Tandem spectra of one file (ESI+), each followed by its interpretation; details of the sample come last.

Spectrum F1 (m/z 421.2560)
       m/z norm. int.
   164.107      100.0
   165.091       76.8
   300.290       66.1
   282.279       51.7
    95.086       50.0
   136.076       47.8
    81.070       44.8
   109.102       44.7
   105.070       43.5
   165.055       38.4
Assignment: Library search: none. No formula scored well. By mass alone: 136.076 C8H10NO+, 95.086 C7H11+, 81.070 C6H9+. Retention time: 328 s.

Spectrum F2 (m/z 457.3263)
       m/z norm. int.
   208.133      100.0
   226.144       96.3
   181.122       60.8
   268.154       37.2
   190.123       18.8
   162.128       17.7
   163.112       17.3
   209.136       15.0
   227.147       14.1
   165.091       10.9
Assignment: Ion formula probably C24H45N2O6+. Another ion of the same compound would help confirm this. (p = 0.71). Retention time: 329 s.

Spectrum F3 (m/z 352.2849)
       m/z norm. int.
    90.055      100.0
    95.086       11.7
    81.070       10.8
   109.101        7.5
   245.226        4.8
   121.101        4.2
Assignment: Tentatively the lipid FA 18:2 amide of alanine (C21H37NO3, [M+H]+). (p = 0.62). Retention time: 329 s.

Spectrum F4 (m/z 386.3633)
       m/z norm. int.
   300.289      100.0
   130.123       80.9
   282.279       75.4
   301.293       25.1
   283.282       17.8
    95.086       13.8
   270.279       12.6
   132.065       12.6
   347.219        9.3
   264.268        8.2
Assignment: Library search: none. Ranked ion formulas (unconfirmed): C23H48NO3+ 0.90. If right, neutral C23H47NO3, [M+H]+. By mass alone: 132.065 C5H10NO3+, 95.086 C7H11+. Retention time: 329 s.

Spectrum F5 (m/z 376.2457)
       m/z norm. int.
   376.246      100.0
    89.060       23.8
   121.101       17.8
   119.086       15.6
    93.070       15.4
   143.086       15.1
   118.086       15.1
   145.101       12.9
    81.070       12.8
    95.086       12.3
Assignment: Likely formula C20H35NO4 ([M+Na]+, ion C20H35NNaO4+). Another ion of the same compound would help confirm this. (p = 0.86). Retention time: 330 s.

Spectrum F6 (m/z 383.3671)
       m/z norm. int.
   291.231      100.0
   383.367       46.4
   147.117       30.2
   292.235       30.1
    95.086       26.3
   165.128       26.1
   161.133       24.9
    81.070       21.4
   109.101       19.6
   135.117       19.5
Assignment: The ion is C28H47+. Likely class: Steroids and steroid derivatives. A better scan would help confirm this. (p = 0.98). Retention time: 330 s.
Candidates, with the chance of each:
- Campesterol, CC(C)C(C)CCC(C)C1CCC2C3CC=C4CC(O)CCC4(C)C3CCC12C as [M+H-H2O]+: 23%
- 6alpha-hydroxycampestanol, CC(C)C(C)CCC(C)C1CCC2C3CC(O)C4CC(O)CCC4(C)C3CCC12C as [M+H-2H2O]+: 3%
- other: 74%

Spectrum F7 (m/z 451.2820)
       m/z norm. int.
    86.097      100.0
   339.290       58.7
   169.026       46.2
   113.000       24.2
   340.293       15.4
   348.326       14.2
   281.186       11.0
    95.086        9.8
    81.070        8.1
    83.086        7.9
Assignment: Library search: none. No formula scored well. By mass alone: 95.086 C7H11+, 86.097 C5H12N+, 81.070 C6H9+. Retention time: 331 s.

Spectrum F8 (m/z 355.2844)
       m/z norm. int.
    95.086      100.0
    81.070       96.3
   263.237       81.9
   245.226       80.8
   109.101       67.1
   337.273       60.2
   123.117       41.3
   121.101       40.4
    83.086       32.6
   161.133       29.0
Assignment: Likely formula C21H38O4 ([M+H]+, ion C21H39O4+). (p = 0.96). Retention time: 332 s.

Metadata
Organism: Zea mays with Bacillus subtilis
MS platform: Q-Exactive
Preparation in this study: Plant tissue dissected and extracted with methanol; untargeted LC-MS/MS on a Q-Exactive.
Extract: methanol
Treatment: Bacillus subtilis inoculation
Material: corn plant tissue
Data set: Corn-Bacillus Interaction V
